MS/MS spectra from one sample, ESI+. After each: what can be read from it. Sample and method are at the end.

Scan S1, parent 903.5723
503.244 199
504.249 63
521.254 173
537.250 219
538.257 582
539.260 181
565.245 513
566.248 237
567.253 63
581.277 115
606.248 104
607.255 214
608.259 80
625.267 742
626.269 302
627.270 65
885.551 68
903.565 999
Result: Tentatively C=Cc1c(C)c2cc3nc(c4c5nc(cc6[nH]c(cc1[nH]2)c(C)c6CC)C(C)=C5C(=O)OC4(O)C(=O)OC)C(CCC(=O)OCC=C(C)CCCC(C)CCCC(C)CCCC(C)C)C3C or a related isomer (C55H74N4O7, [M+H]+). This scan alone may not settle the call. Confidence 0.54. RT 766 s.
Chance of each structure for C55H74N4O7 [M+H]+: C=Cc1c(C)c2cc3nc(c4c5nc(cc6[nH]c(cc1[nH]2)c(C)c6CC)C(C)=C5C(=O)OC4(O)C(=O)OC)C(CCC(=O)OCC=C(C)CCCC(C)CCCC(C)CCCC(C)C)C3C 0.54; something else 0.46
Fragment ions: 903.565: C55H75N4O7+ precursor; 885.551: C55H73N4O6+ loss of H2O; 625.267: C35H37N4O7+; 607.255: C35H35N4O6+; 606.248: C37H36NO7+; 581.277: C34H37N4O5+; 565.245: C33H33N4O5+; 537.250: C32H33N4O4+

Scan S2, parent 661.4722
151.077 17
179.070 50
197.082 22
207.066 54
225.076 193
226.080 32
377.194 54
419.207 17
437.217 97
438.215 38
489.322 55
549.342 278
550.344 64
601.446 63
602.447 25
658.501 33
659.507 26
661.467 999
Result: Ion formula probably C37H66NaO8+. Confidence 0.57. RT 780 s.
Fragment ions: 661.467: C37H66NaO8+ precursor; 549.342: C29H50NaO8+; 489.322: C27H46NaO6+; 437.217: C21H34NaO8+; 419.207: C21H32NaO7+; 377.194: C19H30NaO6+; 225.076: C11H13O5+; 207.066: C11H11O4+; 197.082: C10H13O4+; 179.070: C10H11O3+; 151.077: C9H11O2+

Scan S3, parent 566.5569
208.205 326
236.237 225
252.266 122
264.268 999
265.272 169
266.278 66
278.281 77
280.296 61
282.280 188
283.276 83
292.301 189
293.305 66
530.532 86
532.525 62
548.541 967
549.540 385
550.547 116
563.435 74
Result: A weak lead: Cer 36:1;O2, C36H71NO3, [M+H]+. Confidence 0.58. RT 782 s.
Fragment ions: 548.541: C36H70NO2+ loss of H2O; 530.532: C36H68NO+ loss of 2 H2O; 292.301: C20H38N+; 282.280: C18H36NO+; 278.281: C19H36N+; 264.268: C18H34N+; 252.266: C17H34N+; 236.237: C16H30N+; 208.205: C14H26N+

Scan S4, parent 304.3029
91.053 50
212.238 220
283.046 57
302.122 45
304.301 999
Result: Ion formula probably C21H38N+. Confidence 0.84. RT 790 s.
Fragment ions: 304.301: C21H38N+ precursor; 212.238: C14H30N+ loss of C7H8; 91.053: C7H7+

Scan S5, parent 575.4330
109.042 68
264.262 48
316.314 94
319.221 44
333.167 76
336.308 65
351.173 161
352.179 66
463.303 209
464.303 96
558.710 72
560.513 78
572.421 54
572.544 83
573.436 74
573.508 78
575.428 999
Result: Ion formula probably C33H60NaO6+. This scan alone may not settle the call. RT 794 s.

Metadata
Source: Cyanobacteria
Mass spectrometer: maXis
Preparation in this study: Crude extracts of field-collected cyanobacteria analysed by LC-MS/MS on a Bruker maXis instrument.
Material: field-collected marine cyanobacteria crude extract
Method: maXis LC-MS/MS
Project: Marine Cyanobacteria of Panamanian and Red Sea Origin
Keywords: cyanobacteria
